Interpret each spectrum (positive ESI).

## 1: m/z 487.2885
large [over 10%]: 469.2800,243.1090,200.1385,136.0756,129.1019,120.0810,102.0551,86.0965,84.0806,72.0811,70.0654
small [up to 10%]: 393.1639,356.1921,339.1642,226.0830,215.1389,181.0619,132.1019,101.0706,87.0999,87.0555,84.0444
Fragments with one fitting formula: 136.0756 C8H10NO+, 132.1019 C6H14NO2+, 120.0810 C8H10N+, 102.0551 C4H8NO2+, 101.0706 C4H9N2O+, 87.0555 C3H7N2O+, 86.0965 C5H12N+, 84.0806 C5H10N+, 84.0444 C4H6NO+, 72.0811 C4H10N+, 70.0654 C4H8N+. Possible markers: 86.0965 (leucine or isoleucine immonium), 70.0654 (proline immonium). Retention time: 2.5 min.

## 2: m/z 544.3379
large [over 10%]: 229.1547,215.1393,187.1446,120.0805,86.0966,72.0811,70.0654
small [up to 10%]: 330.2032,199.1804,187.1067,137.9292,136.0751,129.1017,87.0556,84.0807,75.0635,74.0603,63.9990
Tentative formulas, best first: C30H46N3O6+, score 0.58. Under C30H46N3O6+: assigned ions: 330.2032 C15H28N3O5+, 229.1547 C11H21N2O3+, 215.1393 C10H19N2O3+, 199.1804 C11H23N2O+, 187.1446 C9H19N2O2+, 136.0751 C8H10NO+, 129.1017 C6H13N2O+, 120.0805 C8H10N+, 87.0556 C3H7N2O+, 86.0966 C5H12N+, 84.0807 C5H10N+, 74.0603 C3H8NO+, 72.0811 C4H10N+, 70.0654 C4H8N+. Retention time: 2.7 min.

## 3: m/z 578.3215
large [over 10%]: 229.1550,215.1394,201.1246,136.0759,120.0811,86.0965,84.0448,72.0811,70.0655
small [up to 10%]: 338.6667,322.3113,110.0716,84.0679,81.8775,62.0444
C28H44N5O8+; most likely C28H43N5O8 as [M+H]+. No structure assigned. Class: Polypeptides. Retention time: 2.7 min.
Peak formulas, by exact mass: 70.0655 C4H8N+ | 72.0811 C4H10N+ | 84.0448 C4H6NO+ | 86.0965 C5H12N+ | 110.0716 C5H8N3+ | 120.0811 C8H10N+ | 136.0759 C8H10NO+ | 215.1394 C10H19N2O3+ | 229.1550 C11H21N2O3+ | 322.3113 C21H40NO+

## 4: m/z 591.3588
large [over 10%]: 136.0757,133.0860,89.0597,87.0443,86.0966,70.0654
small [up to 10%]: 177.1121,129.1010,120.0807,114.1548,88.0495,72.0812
Fragments with one fitting formula: 136.0757 C8H10NO+, 133.0860 C6H13O3+, 120.0807 C8H10N+, 89.0597 C4H9O2+, 87.0443 C4H7O2+, 86.0966 C5H12N+, 72.0812 C4H10N+, 70.0654 C4H8N+. Possible markers: 133.0860 (polyethylene glycol unit), 89.0597 (polyethylene glycol unit), 86.0966 (leucine or isoleucine immonium). Retention time: 2.8 min.

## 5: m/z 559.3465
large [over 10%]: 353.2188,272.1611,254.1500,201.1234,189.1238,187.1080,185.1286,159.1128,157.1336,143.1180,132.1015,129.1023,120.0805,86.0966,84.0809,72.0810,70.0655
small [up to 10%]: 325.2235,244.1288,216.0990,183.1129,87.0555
Tentative composition C25H47N6O8+. The call may need more than this one scan. Retention time: 2.8 min.
Peak formulas, by exact mass: 70.0655 C4H8N+ | 72.0810 C4H10N+ | 84.0809 C5H10N+ | 86.0966 C5H12N+ | 87.0555 C3H7N2O+ | 120.0805 C8H10N+ | 129.1023 C6H13N2O+ | 132.1015 C6H14NO2+ | 143.1180 C7H15N2O+ | 157.1336 C8H17N2O+ | 159.1128 C7H15N2O2+ | 183.1129 C9H15N2O2+ | 185.1286 C9H17N2O2+ | 187.1080 C8H15N2O3+ | 189.1238 C8H17N2O3+ | 201.1234 C9H17N2O3+ | 244.1288 C10H18N3O4+ | 254.1500 C12H20N3O3+ | 272.1611 C12H22N3O4+

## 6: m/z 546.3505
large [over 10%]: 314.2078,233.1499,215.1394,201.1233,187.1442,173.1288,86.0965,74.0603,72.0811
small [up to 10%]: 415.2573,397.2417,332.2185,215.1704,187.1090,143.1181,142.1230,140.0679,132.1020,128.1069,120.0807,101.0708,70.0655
Tentative composition C25H48N5O8+. Another ion of the same compound would help confirm this. Retention time: 2.8 min.
Peak formulas, by exact mass: 70.0655 C4H8N+ | 72.0811 C4H10N+ | 74.0603 C3H8NO+ | 86.0965 C5H12N+ | 101.0708 C4H9N2O+ | 128.1069 C7H14NO+ | 132.1020 C6H14NO2+ | 173.1288 C8H17N2O2+ | 187.1442 C9H19N2O2+ | 201.1233 C9H17N2O3+ | 215.1394 C10H19N2O3+ | 233.1499 C10H21N2O4+ | 314.2078 C15H28N3O4+ | 332.2185 C15H30N3O5+

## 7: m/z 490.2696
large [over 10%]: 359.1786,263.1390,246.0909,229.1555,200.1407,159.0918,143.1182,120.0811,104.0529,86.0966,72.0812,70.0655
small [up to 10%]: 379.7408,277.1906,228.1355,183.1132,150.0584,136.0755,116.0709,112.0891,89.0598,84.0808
Fragments with one fitting formula: 159.0918 C10H11N2+, 143.1182 C7H15N2O+, 120.0811 C8H10N+, 116.0709 C5H10NO2+, 89.0598 C4H9O2+, 86.0966 C5H12N+, 84.0808 C5H10N+, 72.0812 C4H10N+, 70.0655 C4H8N+. Possible markers: 120.0811 (phenylalanine immonium), 86.0966 (leucine or isoleucine immonium), 70.0655 (proline immonium). Tentative formulas, best first: C29H36N3O4+, score 0.39; C21H40N5O6S+, score 0.09. Retention time: 2.9 min.

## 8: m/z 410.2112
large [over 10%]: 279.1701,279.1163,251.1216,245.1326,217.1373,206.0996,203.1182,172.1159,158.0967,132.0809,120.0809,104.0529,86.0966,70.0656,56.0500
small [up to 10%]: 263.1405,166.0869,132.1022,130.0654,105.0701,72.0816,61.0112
Tentatively Met-Leu-Phe acetate salt, CSCCC(N)C(=O)NC(CC(C)C)C(=O)NC(Cc1ccccc1)C(=O)O or a related isomer (C20H31N3O4S, [M+H]+). Class: Polypeptides. Retention time: 3.0 min.
Peak formulas, by exact mass: 56.0500 C3H6N+ | 61.0112 C2H5S+ | 70.0656 C4H8N+ | 72.0816 C4H10N+ | 86.0966 C5H12N+ | 104.0529 C4H10NS+ | 105.0701 C8H9+ | 120.0809 C8H10N+ | 130.0654 C9H8N+ | 132.0809 C9H10N+ | 132.1022 C6H14NO2+ | 158.0967 C11H12N+ | 166.0869 C9H12NO2+ | 172.1159 C9H18NS+ | 203.1182 C12H15N2O+ | 206.0996 C12H16NS+ | 217.1373 C10H21N2OS+ | 251.1216 C13H19N2OS+ | 279.1163 C14H19N2O2S+ | 279.1701 C15H23N2O3+

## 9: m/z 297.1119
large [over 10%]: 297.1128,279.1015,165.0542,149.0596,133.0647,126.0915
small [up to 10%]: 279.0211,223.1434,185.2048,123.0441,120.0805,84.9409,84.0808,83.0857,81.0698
Ion formula C18H17O4+; adduct and structure open. Retention time: 3.3 min.
Candidates for C18H18O5 [M+H-H2O]+, with the chance of each: 4-Hydroxyenterolactone, O=C1OCC(Cc2cccc(O)c2)C1Cc1ccc(O)c(O)c1, p=0.24 | 5-Hydroxyenterolactone, O=C1OCC(Cc2cccc(O)c2)C1Cc1cc(O)cc(O)c1, p=0.20 | 6-Hydroxyenterolactone, O=C1OCC(Cc2cccc(O)c2)C1Cc1cc(O)ccc1O, p=0.09 | 2-Hydroxyenterolactone, O=C1OCC(Cc2cccc(O)c2)C1Cc1cccc(O)c1O, p=0.04 | none of these, p=0.43
Peak formulas, by exact mass: 81.0698 C6H9+ | 83.0857 C6H11+ | 123.0441 C7H7O2+ | 133.0647 C9H9O+ | 149.0596 C9H9O2+ | 165.0542 C9H9O3+ | 279.1015 C18H15O3+ (loss of H2O) | 297.1128 precursor

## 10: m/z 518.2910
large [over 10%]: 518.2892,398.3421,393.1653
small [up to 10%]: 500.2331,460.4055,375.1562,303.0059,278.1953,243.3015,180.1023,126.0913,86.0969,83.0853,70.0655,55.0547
Fragments with one fitting formula: 126.0913 C7H12NO+, 83.0853 C6H11+, 70.0655 C4H8N+, 55.0547 C4H7+. Tentative formulas, best first: C29H44NO5S+, score 0.10. Retention time: 3.4 min.

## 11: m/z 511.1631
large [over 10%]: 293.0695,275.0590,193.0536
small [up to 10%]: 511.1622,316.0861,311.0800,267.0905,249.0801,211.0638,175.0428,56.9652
Tentative formulas, best first: C24H31O10S+, score 0.15. Retention time: 3.4 min.

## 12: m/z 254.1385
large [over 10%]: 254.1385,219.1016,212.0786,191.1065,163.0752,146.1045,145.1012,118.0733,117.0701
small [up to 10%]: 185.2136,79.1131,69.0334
Likely Ibuprofen carboxy acid, CC(Cc1ccc(C(C)C(=O)O)cc1)C(=O)O (C13H16O4, [M+NH4]+). Class: Phenylpropanoic acids. Retention time: 3.4 min.
Candidates for C13H16O4 [M+NH4]+, with the chance of each: Ibuprofen carboxy acid, CC(Cc1ccc(C(C)C(=O)O)cc1)C(=O)O, p=0.88 | none of these, p=0.12
Peak formulas, by exact mass: 69.0334 C4H5O+ | 117.0701 C9H9+ | 145.1012 C11H13+ | 163.0752 C10H11O2+ (loss of C3H9NO2) | 191.1065 C12H15O2+ (loss of CH5NO2) | 219.1016 C13H15O3+ (loss of H2O + NH3) | 254.1385 precursor

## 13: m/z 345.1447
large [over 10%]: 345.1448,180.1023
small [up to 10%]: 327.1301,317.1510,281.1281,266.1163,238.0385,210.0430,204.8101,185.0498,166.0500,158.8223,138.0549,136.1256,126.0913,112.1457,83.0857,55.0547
Tentative composition C18H21N2O5+. Retention time: 3.6 min.
Peak formulas, by exact mass: 55.0547 C4H7+ | 83.0857 C6H11+ | 126.0913 C7H12NO+ | 138.0549 C7H8NO2+ | 166.0500 C8H8NO3+ | 180.1023 C10H14NO2+ | 266.1163 C17H16NO2+ (loss of CH5NO3) | 281.1281 C17H17N2O2+ (loss of CH2O2 + H2O) | 317.1510 C17H21N2O4+ (loss of CO) | 345.1448 precursor

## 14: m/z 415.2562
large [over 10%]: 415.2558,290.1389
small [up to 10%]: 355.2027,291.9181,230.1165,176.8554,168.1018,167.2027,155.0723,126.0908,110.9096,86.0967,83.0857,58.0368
C22H36N2NaO4+; most likely C22H36N2O4 as [M+Na]+. No structure assigned. Another ion of the same compound would help confirm this. Retention time: 3.7 min.
Peak formulas, by exact mass: 83.0857 C6H11+ | 86.0967 C5H12N+ | 126.0908 C7H12NO+ | 155.0723 C11H9N+• | 168.1018 C9H14NO2+ | 230.1165 C14H16NO2+ | 290.1389 C16H20NO4+ | 415.2558 precursor

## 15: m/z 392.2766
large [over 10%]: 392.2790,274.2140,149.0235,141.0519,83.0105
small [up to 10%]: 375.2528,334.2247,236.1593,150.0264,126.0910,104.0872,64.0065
Tentative formulas, best first: C18H38N3O6+, score 0.19; C21H39NNaO4+, score 0.10. Retention time: 3.7 min.

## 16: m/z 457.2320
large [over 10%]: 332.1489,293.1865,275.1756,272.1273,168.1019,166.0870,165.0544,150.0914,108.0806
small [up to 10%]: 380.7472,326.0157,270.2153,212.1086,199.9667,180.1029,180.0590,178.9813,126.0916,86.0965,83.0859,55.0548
Fragments with one fitting formula: 166.0870 C9H12NO2+, 150.0914 C9H12NO+, 126.0916 C7H12NO+, 108.0806 C7H10N+, 86.0965 C5H12N+, 83.0859 C6H11+. Retention time: 3.8 min.

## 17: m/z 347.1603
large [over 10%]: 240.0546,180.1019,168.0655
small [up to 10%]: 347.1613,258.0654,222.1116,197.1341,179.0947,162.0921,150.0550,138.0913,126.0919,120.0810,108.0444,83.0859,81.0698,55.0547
Tentative composition C18H23N2O5+. A better scan would help confirm this. Retention time: 3.9 min.
Peak formulas, by exact mass: 108.0444 C6H6NO+ | 168.0655 C8H10NO3+ | 180.1019 C10H14NO2+ | 347.1613 precursor

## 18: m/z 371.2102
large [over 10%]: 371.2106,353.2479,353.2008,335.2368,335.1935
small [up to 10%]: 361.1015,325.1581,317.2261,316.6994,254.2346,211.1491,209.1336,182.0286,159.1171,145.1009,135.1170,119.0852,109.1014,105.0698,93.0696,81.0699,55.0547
Neutral losses: H2O to 353.2008. Fragments with one fitting formula: 159.1171 C12H15+, 145.1009 C11H13+, 135.1170 C10H15+, 119.0852 C9H11+, 109.1014 C8H13+, 105.0698 C8H9+, 93.0696 C7H9+, 81.0699 C6H9+, 55.0547 C4H7+. Retention time: 4.0 min.

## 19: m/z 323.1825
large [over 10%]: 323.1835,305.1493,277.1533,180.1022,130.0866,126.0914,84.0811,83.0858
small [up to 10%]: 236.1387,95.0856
Fragments with one fitting formula: 130.0866 C6H12NO2+, 126.0914 C7H12NO+, 95.0856 C7H11+, 84.0811 C5H10N+, 83.0858 C6H11+. Possible markers: 84.0811 (lysine or pipecolate immonium). Retention time: 4.0 min.

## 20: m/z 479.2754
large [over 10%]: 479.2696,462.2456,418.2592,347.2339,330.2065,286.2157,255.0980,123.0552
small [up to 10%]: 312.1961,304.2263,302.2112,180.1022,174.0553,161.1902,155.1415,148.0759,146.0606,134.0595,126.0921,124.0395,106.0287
Tentative composition C25H39N2O7+. Retention time: 4.1 min.
Peak formulas, by exact mass: 106.0287 C6H4NO+ | 123.0552 C6H7N2O+ | 124.0395 C6H6NO2+ | 126.0921 C7H12NO+ | 134.0595 C8H8NO+ | 146.0606 C9H8NO+ | 148.0759 C9H10NO+ | 174.0553 C10H8NO2+ | 180.1022 C10H14NO2+ | 255.0980 C11H15N2O5+ | 286.2157 C19H28NO+ | 302.2112 C19H28NO2+ | 304.2263 C19H30NO2+ | 312.1961 C20H26NO2+ | 330.2065 C20H28NO3+ | 347.2339 C20H31N2O3+ | 418.2592 C24H36NO5+ (loss of CH3NO2) | 479.2696 precursor

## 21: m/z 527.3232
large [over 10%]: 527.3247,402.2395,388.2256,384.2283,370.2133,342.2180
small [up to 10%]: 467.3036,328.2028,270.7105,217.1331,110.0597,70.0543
Tentative formulas, best first: C29H43N4O5+, score 0.12. Retention time: 4.1 min.

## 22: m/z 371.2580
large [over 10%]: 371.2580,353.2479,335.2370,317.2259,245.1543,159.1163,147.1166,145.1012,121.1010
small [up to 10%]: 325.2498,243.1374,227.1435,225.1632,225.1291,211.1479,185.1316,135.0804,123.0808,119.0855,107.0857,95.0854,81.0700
Tentatively 3-alpha-7-beta-12-keto, CC(CCC(=O)O)C1CCC2C3C(O)CC4CC(O)CCC4(C)C3CC(=O)C12C or a related isomer (C24H38O5, [M+H-2H2O]+). Class: Steroids and steroid derivatives. Retention time: 4.2 min.
Candidates, with the chance of each: 3-alpha-7-beta-12-keto, CC(CCC(=O)O)C1CCC2C3C(O)CC4CC(O)CCC4(C)C3CC(=O)C12C as [M+H-2H2O]+, p=0.40 | 9(11),(5beta)-Cholenic acid-3alpha-ol-12-one, CC(CCC(=O)O)C1CCC2C3CCC4CC(O)CCC4(C)C3=CC(=O)C12C as [M+H-H2O]+, p=0.07 | CC(CCC(=O)O)C1CCC2C3CCC4CC(O)CCC4(C)C3C(O)C(=O)C12C as [M+H-2H2O]+, p=0.06 | none of these, p=0.47
Peak formulas, by exact mass: 81.0700 C6H9+ | 95.0854 C7H11+ | 107.0857 C8H11+ | 119.0855 C9H11+ | 121.1010 C9H13+ | 123.0808 C8H11O+ | 135.0804 C9H11O+ | 145.1012 C11H13+ | 147.1166 C11H15+ | 159.1163 C12H15+ | 185.1316 C14H17+ | 211.1479 C16H19+ | 225.1632 C17H21+ | 227.1435 C16H19O+ | 243.1374 C16H19O2+ | 245.1543 C16H21O2+ | 317.2259 C24H29+ (loss of 3 H2O) | 335.2370 C24H31O+ (loss of 2 H2O) | 353.2479 C24H33O2+ (loss of H2O) | 371.2580 precursor

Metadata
Organism: Homo sapiens
Instrument: Q Exactive
Sample metadata: treatment: Rox diet; material: feces; time: 14 days before diet; clinical group: rheumatoid arthritis
Data set: Pilot Data - Human Rheumatoid arthritis
Repository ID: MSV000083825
